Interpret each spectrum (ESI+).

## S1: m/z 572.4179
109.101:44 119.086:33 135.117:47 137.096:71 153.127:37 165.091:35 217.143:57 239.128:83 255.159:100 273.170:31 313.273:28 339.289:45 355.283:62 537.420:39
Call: Small ions: 153.127 C10H17O+, 137.096 C9H13O+, 135.117 C10H15+, 119.086 C9H11+, 109.101 C8H13+. RT 7.5 min.

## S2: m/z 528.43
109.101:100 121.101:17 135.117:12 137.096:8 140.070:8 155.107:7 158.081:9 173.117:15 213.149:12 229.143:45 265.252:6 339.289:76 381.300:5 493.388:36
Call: Small ions: 173.117 C9H17O3+, 158.081 C7H12NO3+, 155.107 C9H15O2+, 140.070 C7H10NO2+, 137.096 C9H13O+, 135.117 C10H15+, 109.101 C8H13+. RT 7.5 min.

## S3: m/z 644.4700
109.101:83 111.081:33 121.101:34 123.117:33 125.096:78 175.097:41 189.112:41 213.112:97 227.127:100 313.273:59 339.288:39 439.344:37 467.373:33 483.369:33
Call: Small ions: 125.096 C8H13O+, 123.117 C9H15+, 111.081 C7H11O+, 109.101 C8H13+. RT 7.6 min.

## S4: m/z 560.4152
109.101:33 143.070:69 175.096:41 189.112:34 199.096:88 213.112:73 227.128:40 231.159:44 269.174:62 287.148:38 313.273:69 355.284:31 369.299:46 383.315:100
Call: Small ions: 143.070 C7H11O3+, 109.101 C8H13+. RT 7.6 min.

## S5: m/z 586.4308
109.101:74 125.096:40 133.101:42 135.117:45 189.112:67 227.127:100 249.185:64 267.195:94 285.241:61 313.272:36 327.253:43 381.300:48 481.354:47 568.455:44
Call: Small ions: 135.117 C10H15+, 133.101 C10H13+, 125.096 C8H13O+, 109.101 C8H13+. RT 7.6 min.

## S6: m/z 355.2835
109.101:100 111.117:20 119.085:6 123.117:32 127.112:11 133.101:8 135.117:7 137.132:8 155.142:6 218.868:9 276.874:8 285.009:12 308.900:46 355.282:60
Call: Small ions: 155.142 C10H19O+, 137.132 C10H17+, 135.117 C10H15+, 133.101 C10H13+, 127.112 C8H15O+, 123.117 C9H15+, 119.085 C9H11+, 111.117 C8H15+, 109.101 C8H13+. RT 7.6 min.

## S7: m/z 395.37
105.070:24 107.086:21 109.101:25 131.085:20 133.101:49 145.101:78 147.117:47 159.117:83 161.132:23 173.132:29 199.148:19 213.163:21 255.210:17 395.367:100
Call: Small ions: 173.132 C13H17+, 161.132 C12H17+, 159.117 C12H15+, 147.117 C11H15+, 145.101 C11H13+, 133.101 C10H13+, 131.085 C10H11+, 109.101 C8H13+, 107.086 C8H11+, 105.070 C8H9+. RT 7.6 min.

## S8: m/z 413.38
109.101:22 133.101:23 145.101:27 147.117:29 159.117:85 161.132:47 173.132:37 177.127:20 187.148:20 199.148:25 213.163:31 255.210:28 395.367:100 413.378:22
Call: Small ions: 173.132 C13H17+, 161.132 C12H17+, 159.117 C12H15+, 147.117 C11H15+, 145.101 C11H13+, 133.101 C10H13+, 109.101 C8H13+. RT 7.6 min.

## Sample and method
The study covers: Homo sapiens, Felis catus
Mass spectrometer: qExactive
Study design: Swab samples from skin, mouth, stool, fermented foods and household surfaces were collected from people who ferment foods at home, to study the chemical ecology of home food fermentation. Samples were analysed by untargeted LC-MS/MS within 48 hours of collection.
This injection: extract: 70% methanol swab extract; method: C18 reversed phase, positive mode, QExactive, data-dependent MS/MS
Title: Fermentation Festival Samples GNPS
Accession: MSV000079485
